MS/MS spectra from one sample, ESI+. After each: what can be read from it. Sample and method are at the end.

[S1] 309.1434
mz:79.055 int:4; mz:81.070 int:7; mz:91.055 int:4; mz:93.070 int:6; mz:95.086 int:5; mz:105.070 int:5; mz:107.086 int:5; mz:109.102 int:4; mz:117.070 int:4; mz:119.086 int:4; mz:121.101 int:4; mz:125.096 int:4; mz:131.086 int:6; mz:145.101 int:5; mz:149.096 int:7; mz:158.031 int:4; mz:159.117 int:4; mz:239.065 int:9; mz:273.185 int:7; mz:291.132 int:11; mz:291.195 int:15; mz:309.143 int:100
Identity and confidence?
By mass alone: 149.096 C10H13O+, 145.101 C11H13+, 131.086 C10H11+, 125.096 C8H13O+, 119.086 C9H11+, 117.070 C9H9+, 109.102 C8H13+, 107.086 C8H11+, 105.070 C8H9+, 95.086 C7H11+, 93.070 C7H9+, 91.055 C7H7+, 81.070 C6H9+, 79.055 C6H7+. It comes off at 9.1 min.

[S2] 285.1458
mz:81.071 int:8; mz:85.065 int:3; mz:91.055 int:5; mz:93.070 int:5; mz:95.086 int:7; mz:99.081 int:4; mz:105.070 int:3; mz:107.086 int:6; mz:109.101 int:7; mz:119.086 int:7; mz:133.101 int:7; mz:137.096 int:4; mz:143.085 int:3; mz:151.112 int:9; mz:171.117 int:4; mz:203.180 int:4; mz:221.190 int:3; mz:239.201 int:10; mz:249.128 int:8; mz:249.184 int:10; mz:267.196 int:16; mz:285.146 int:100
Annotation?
Composition C16H22NaO3+; not identified further. This ion alone may not settle the call. It comes off at 9.2 min.
Annotated peaks: 81.071 = C6H9+ | 85.065 = C5H9O+ | 91.055 = C7H7+ | 93.070 = C7H9+ | 95.086 = C7H11+ | 99.081 = C6H11O+ | 105.070 = C8H9+ | 107.086 = C8H11+ | 109.101 = C8H13+ | 119.086 = C9H11+ | 133.101 = C10H13+ | 137.096 = C9H13O+ | 143.085 = C11H11+ | 151.112 = C10H15O+ | 171.117 = C13H15+ | 285.146 = precursor

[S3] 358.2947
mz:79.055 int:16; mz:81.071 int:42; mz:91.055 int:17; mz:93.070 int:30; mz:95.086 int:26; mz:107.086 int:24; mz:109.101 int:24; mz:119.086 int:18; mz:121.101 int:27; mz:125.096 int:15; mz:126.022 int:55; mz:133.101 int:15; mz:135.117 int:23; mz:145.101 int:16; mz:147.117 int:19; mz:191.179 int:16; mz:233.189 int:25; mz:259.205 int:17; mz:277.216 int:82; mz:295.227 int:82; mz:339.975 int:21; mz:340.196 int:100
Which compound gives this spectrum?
Ion formula probably C20H40NO4+. It comes off at 9.2 min.
Annotated peaks: 79.055 = C6H7+ | 81.071 = C6H9+ | 91.055 = C7H7+ | 93.070 = C7H9+ | 95.086 = C7H11+ | 107.086 = C8H11+ | 109.101 = C8H13+ | 119.086 = C9H11+ | 125.096 = C8H13O+ | 133.101 = C10H13+ | 135.117 = C10H15+ | 145.101 = C11H13+ | 147.117 = C11H15+ | 191.179 = C14H23+ | 277.216 = C18H29O2+ loss of C2H11NO2 | 295.227 = C18H31O3+ loss of C2H9NO

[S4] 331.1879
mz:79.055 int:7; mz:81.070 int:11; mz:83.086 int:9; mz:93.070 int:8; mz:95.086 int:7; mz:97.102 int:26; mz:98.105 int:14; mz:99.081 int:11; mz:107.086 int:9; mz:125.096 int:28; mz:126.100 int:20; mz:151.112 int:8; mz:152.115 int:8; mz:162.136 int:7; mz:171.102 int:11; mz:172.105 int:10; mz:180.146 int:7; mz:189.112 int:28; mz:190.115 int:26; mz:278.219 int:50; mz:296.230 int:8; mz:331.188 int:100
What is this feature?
Ion formula probably C18H28NaO4+. This ion alone may not settle the call. It comes off at 9.2 min.
Annotated peaks: 79.055 = C6H7+ | 81.070 = C6H9+ | 83.086 = C6H11+ | 93.070 = C7H9+ | 95.086 = C7H11+ | 97.102 = C7H13+ | 99.081 = C6H11O+ | 107.086 = C8H11+ | 125.096 = C8H13O+ | 151.112 = C10H15O+ | 171.102 = C9H15O3+ | 189.112 = C9H17O4+ | 331.188 = precursor

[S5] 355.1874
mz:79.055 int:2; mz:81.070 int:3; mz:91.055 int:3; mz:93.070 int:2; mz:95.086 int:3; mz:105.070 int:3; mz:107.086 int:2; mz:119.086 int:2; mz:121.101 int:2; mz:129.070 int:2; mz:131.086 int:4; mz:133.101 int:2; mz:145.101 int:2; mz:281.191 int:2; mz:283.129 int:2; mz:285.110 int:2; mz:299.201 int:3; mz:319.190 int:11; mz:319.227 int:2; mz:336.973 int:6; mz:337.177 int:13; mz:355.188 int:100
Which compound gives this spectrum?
Ion C20H28NaO4+, likely [M+Na]+ of C20H28O4; structure open. It comes off at 9.3 min.
Annotated peaks: 79.055 = C6H7+ | 81.070 = C6H9+ | 91.055 = C7H7+ | 93.070 = C7H9+ | 95.086 = C7H11+ | 105.070 = C8H9+ | 107.086 = C8H11+ | 119.086 = C9H11+ | 129.070 = C10H9+ | 131.086 = C10H11+ | 133.101 = C10H13+ | 145.101 = C11H13+ | 281.191 = C20H25O+ loss of H3NaO3 | 285.110 = C15H18NaO4+ loss of C5H10 | 319.190 = C19H27O4+ loss of CHNa | 337.177 = C20H26NaO3+ loss of H2O | 355.188 = precursor

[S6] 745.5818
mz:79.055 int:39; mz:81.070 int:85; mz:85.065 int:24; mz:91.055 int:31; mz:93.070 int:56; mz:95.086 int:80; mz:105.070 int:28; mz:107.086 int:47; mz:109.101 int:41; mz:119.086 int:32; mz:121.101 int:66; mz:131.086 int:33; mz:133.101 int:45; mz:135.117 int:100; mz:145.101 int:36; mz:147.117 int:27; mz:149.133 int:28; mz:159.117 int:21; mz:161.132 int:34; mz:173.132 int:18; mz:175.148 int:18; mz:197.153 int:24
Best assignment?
Formula candidates: C42H81O10+ (95% of fragment height). If right, neutral C42H80O10, [M+H]+. Assuming C42H81O10+: assigned ions: 197.153 C12H21O2+, 175.148 C13H19+, 173.132 C13H17+, 161.132 C12H17+, 159.117 C12H15+, 149.133 C11H17+, 147.117 C11H15+, 145.101 C11H13+, 135.117 C10H15+, 133.101 C10H13+, 131.086 C10H11+, 119.086 C9H11+, 109.101 C8H13+, 107.086 C8H11+, 105.070 C8H9+, 95.086 C7H11+, 93.070 C7H9+, 91.055 C7H7+, 85.065 C5H9O+, 81.070 C6H9+, 79.055 C6H7+. It comes off at 9.3 min.

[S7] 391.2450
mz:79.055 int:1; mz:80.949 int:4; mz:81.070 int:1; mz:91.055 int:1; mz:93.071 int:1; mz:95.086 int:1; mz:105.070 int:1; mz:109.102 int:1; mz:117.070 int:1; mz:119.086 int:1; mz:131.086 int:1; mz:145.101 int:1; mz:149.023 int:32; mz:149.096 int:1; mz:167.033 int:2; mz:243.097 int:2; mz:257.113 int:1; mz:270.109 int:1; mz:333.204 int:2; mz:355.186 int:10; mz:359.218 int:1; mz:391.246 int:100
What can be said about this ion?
Ion C21H36NaO5+, likely [M+Na]+ of C21H36O5; structure open. It comes off at 9.4 min.
Annotated peaks: 81.070 = C6H9+ | 93.071 = C7H9+ | 149.023 = C8H5O3+ | 167.033 = C8H7O4+ | 333.204 = C18H30NaO4+ loss of C3H6O | 391.246 = precursor

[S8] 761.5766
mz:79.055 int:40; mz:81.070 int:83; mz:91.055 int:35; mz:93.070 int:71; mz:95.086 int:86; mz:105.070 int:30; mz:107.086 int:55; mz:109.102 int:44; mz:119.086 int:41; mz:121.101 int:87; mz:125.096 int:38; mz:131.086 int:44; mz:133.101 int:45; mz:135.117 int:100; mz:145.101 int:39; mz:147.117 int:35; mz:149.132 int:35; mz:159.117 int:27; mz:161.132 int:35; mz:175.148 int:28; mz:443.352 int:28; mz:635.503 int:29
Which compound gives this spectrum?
By mass alone: 161.132 C12H17+, 159.117 C12H15+, 149.132 C11H17+, 147.117 C11H15+, 145.101 C11H13+, 135.117 C10H15+, 133.101 C10H13+, 131.086 C10H11+, 125.096 C8H13O+, 119.086 C9H11+, 109.102 C8H13+, 107.086 C8H11+, 105.070 C8H9+, 95.086 C7H11+, 93.070 C7H9+, 91.055 C7H7+, 81.070 C6H9+, 79.055 C6H7+. It comes off at 9.5 min.

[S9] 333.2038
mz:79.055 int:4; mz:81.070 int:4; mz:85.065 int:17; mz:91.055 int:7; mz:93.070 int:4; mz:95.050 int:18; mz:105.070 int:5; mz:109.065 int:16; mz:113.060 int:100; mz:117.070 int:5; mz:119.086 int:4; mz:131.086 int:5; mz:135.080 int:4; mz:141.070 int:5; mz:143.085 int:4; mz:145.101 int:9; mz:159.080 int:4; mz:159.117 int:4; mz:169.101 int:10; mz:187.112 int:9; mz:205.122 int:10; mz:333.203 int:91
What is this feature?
Ion formula probably C18H30NaO4+. The call may need more than this one scan. It comes off at 9.5 min.
Annotated peaks: 85.065 = C5H9O+ | 91.055 = C7H7+ | 95.050 = C6H7O+ | 105.070 = C8H9+ | 109.065 = C7H9O+ | 113.060 = C6H9O2+ | 117.070 = C9H9+ | 131.086 = C10H11+ | 141.070 = C11H9+ | 143.085 = C11H11+ | 145.101 = C11H13+ | 169.101 = C13H13+ | 205.122 = C13H17O2+ | 333.203 = precursor

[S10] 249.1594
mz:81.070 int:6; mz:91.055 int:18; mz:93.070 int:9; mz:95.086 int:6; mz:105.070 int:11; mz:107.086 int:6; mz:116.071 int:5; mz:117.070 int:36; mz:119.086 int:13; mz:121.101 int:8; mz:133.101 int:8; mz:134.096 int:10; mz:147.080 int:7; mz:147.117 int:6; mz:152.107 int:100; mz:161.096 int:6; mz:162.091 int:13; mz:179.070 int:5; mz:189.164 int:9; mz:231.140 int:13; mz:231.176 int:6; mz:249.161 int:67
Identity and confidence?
Tentatively O=C(NC(CO)Cc1ccccc1)C1CCCN1 or a related isomer (C14H20N2O2, [M+H]+). Likely class: Carboxylic acids and derivatives. It comes off at 9.6 min.
Annotated peaks: 81.070 = C6H9+ | 91.055 = C7H7+ | 93.070 = C7H9+ | 95.086 = C7H11+ | 105.070 = C8H9+ | 107.086 = C8H11+ | 116.071 = C5H10NO2+ | 117.070 = C9H9+ | 119.086 = C9H11+ | 133.101 = C10H13+ | 134.096 = C9H12N+ | 147.080 = C10H11O+ | 147.117 = C11H15+ | 152.107 = C9H14NO+ loss of C5H7NO | 161.096 = C11H13O+ loss of C3H8N2O | 162.091 = C10H12NO+ loss of C4H9NO | 249.161 = precursor
Chance of each structure for C14H20N2O2 [M+H]+: 23% O=C(NC(CO)Cc1ccccc1)C1CCCN1 | 77% something else

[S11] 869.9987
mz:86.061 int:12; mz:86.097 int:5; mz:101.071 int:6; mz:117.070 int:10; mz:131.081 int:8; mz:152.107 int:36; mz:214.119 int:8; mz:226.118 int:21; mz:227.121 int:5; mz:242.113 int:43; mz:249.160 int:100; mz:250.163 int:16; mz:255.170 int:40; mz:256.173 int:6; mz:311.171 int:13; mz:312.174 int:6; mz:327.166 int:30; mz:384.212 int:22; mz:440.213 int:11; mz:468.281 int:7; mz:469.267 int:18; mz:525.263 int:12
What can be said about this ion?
By mass alone: 152.107 C9H14NO+, 131.081 C5H11N2O2+, 117.070 C9H9+, 101.071 C4H9N2O+, 86.097 C5H12N+, 86.061 C4H8NO+. It comes off at 9.6 min.

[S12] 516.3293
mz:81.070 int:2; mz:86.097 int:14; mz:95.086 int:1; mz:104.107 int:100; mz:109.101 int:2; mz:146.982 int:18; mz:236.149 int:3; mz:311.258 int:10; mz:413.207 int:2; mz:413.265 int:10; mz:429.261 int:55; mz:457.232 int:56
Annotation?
Ion formula probably C28H47NNaO6+. It comes off at 9.8 min.
Annotated peaks: 86.097 = C5H12N+ | 104.107 = C5H14NO+ | 311.258 = C19H35O3+ | 429.261 = C24H38NaO5+ loss of C4H9NO

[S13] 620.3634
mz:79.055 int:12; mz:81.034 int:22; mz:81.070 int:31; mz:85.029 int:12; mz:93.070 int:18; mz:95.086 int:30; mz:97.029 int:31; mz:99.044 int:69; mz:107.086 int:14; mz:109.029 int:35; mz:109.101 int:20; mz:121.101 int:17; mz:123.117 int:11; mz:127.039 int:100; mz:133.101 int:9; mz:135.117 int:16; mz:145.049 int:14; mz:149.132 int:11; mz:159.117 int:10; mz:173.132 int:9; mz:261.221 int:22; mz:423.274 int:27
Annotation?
Tentatively CCC=CCC=CCC=CCCCCCCCC(=O)OCC1OC(CO)(OC2OC(CO)C(O)C(O)C2O)C(O)C1O or a related isomer (C30H50O12, [M+NH4]+). It comes off at 9.8 min.
Annotated peaks: 79.055 = C6H7+ | 81.034 = C5H5O+ | 81.070 = C6H9+ | 85.029 = C4H5O2+ | 93.070 = C7H9+ | 95.086 = C7H11+ | 97.029 = C5H5O2+ | 99.044 = C5H7O2+ | 107.086 = C8H11+ | 109.029 = C6H5O2+ | 109.101 = C8H13+ | 123.117 = C9H15+ | 127.039 = C6H7O3+ | 133.101 = C10H13+ | 135.117 = C10H15+ | 145.049 = C6H9O4+ | 149.132 = C11H17+ | 159.117 = C12H15+ | 173.132 = C13H17+ | 261.221 = C18H29O+ | 423.274 = C24H39O6+
Chance of each structure for C30H50O12 [M+NH4]+: 7% CCC=CCC=CCC=CCCCCCCCC(=O)OCC1OC(CO)(OC2OC(CO)C(O)C(O)C2O)C(O)C1O | 7% CCC=CCC=CCC=CCCCCCCCC(=O)OCC1OC(OC2(CO)OC(CO)C(O)C2O)C(O)C(O)C1O | 7% CCC=CCC=CCC=CCCCCCCCC(=O)OCC1(OC2OC(CO)C(O)C(O)C2O)OC(CO)C(O)C1O | 79% something else

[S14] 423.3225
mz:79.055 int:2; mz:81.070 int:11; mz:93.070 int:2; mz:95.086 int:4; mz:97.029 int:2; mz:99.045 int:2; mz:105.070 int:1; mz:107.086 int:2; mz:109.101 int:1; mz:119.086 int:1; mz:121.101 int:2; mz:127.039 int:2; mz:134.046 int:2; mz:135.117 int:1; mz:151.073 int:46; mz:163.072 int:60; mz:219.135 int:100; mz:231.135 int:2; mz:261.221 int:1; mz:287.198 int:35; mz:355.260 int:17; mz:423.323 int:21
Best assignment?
Losses from the precursor: C5H8 to 355.260. By mass alone: 81.070 C6H9+. It comes off at 9.8 min.

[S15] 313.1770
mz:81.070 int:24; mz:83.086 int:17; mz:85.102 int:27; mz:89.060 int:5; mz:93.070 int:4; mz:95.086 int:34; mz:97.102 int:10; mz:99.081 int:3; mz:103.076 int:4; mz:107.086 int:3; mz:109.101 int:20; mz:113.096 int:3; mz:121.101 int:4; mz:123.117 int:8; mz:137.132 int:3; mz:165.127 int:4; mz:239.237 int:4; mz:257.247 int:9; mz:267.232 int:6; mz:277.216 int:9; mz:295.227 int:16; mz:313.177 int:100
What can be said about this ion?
Ion formula probably C18H26NaO3+. It comes off at 9.9 min.
Annotated peaks: 81.070 = C6H9+ | 83.086 = C6H11+ | 85.102 = C6H13+ | 93.070 = C7H9+ | 95.086 = C7H11+ | 97.102 = C7H13+ | 99.081 = C6H11O+ | 103.076 = C5H11O2+ | 107.086 = C8H11+ | 109.101 = C8H13+ | 113.096 = C7H13O+ | 123.117 = C9H15+ | 137.132 = C10H17+ | 165.127 = C11H17O+ | 313.177 = precursor

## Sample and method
Source given for the study: environmental samples
MS platform: Q Exactive
Preparation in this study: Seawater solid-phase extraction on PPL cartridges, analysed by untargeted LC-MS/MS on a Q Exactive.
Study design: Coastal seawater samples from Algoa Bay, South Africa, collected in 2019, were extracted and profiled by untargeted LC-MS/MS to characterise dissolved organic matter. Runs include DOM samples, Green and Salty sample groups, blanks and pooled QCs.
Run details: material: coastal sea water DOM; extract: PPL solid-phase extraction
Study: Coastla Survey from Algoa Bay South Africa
